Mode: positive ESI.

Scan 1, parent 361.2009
strong (>30%): 81.0705 [C6H9+] 107.0861 [C8H11+] 119.0858 [C9H11+] 145.1012 343.1900 361.2005 [C21H29O5+ (precursor)]
medium (5-30%): 93.0704 [C7H9+] 95.0860 [C7H11+] 105.0706 [C8H9+] 121.1013 [C9H13+] 133.1013 135.0803 [C9H11O+] 159.1171 [C12H15+] 297.1852 [C20H25O2+ (CH2O2 + H2O lost)] 315.1954 [C20H27O3+ (CH2O2 lost)] 325.1420 325.1798 [C21H25O3+ (2 H2O lost)] 343.1529
ID: Ion formula C21H29O5+; adduct and structure open. It comes off at 8.8 min.

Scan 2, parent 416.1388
strong (>30%): 81.0705 [C6H9+] 109.0651 [C7H9O+] 126.0915 [C7H12NO+] 210.1044 [C12H17ClN+] 301.9000 348.2684 384.2455
medium (5-30%): 79.0548 [C6H7+] 93.0704 [C7H9+] 95.0859 [C7H11+] 105.0704 [C8H9+] 107.0857 [C8H11+] 119.0860 [C9H11+] 133.1017 145.1012 161.0963 [C11H13O+] 174.1266 195.0571 [C11H12ClO+]
ID: Ion C20H28Cl2NO4+, likely [M+H]+ of C20H27Cl2NO4; structure open. This scan alone may not settle the call. It comes off at 8.9 min.

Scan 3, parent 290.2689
strong (>30%): 242.2478 [C15H32NO+ (CH4O2 lost)] 290.2690 [C16H36NO3+ (precursor)]
medium (5-30%): 88.0762 [C4H10NO+] 122.0815 [C4H12NO3+] 273.1483
weak (<5%): 85.0289 [C4H5O2+] 107.0859 [C8H11+] 118.0866 [C5H12NO2+] 148.1205 173.0963 174.1001 213.1277 232.1415 244.1413 244.1756 255.1372 272.1713 272.2587 [C16H34NO2+ (H2O lost)]
ID: Tentative composition C16H36NO3+. It comes off at 8.9 min.

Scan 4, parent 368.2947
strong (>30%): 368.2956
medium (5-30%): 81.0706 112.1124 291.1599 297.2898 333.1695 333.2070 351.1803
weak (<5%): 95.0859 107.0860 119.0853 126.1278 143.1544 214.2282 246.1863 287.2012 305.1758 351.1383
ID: By mass alone: 143.1544 C8H19N2+, 126.1278 C8H16N+, 119.0853 C9H11+, 112.1124 C7H14N+, 107.0860 C8H11+, 95.0859 C7H11+, 81.0706 C6H9+. No confident formula. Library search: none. It comes off at 8.9 min.

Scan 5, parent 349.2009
strong (>30%): 285.1849 [C19H25O2+ (CH2O2 + H2O lost)] 331.1908 [C20H27O4+ (H2O lost)] 332.1936 349.1996 [C20H29O5+ (precursor)]
medium (5-30%): 81.0705 [C6H9+] 95.0861 [C7H11+] 105.0704 [C8H9+] 107.0860 [C8H11+] 109.1016 [C8H13+] 119.0859 [C9H11+] 121.1015 [C9H13+] 133.1014 145.1014 157.1014 159.1168 [C12H15+] 304.2275 313.1800 [C20H25O3+ (2 H2O lost)] 314.1841
ID: Ion C20H29O5+, likely [M+H]+ of C20H28O5; structure open. It comes off at 8.9 min.

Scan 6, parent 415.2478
strong (>30%): 81.0705 [C6H9+] 93.0703 [C7H9+] 107.0860 [C8H11+] 109.0650 [C7H9O+] 109.1017 [C8H13+] 114.0919 119.0860 [C9H11+] 121.1013 [C9H13+] 133.1015 145.1011 145.1339 157.1016 159.1174 [C12H15+] 171.1167 [C13H15+] 197.1328 [C15H17+] 285.1845 397.1970 397.2395 [C25H33O4+ (H2O lost)]
ID: Ion formula C25H35O5+; adduct and structure open. It comes off at 8.8 min.

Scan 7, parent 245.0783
strong (>30%): 203.1062 245.0784 [C12H14NaO4+ (precursor)]
medium (5-30%): 93.0703 [C7H9+] 119.0860 [C9H11+] 133.1013 143.0855 [C11H11+] 145.1009 157.1013 159.1166 161.0964 [C11H13O+ (CHNaO3 lost)] 171.1168 185.0964 185.1326 199.1119 199.1484 203.1423 227.1068 227.1430
ID: Tentative composition C12H14NaO4+. This scan alone may not settle the call. It comes off at 8.9 min.

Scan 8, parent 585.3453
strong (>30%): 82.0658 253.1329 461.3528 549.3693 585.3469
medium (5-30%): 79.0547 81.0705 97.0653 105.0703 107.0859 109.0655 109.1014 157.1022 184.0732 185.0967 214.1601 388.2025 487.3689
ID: Precursor loses HCl to 549.3693, H3PO4 to 487.3689. By mass alone: 109.1014 C8H13+, 109.0655 C7H9O+, 107.0859 C8H11+, 105.0703 C8H9+, 97.0653 C6H9O+, 82.0658 C5H8N+, 81.0705 C6H9+, 79.0547 C6H7+. No confident formula. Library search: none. It comes off at 8.8 min.

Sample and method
Source given for the study: environmental samples
Acquired on: Q Exactive
Preparation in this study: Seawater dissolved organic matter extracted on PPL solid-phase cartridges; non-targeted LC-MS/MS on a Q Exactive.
This injection: material: seawater dissolved organic matter, PPL extract; setting: California Current Ecosystem, summer 2019; extract: PPL solid-phase extraction
Title: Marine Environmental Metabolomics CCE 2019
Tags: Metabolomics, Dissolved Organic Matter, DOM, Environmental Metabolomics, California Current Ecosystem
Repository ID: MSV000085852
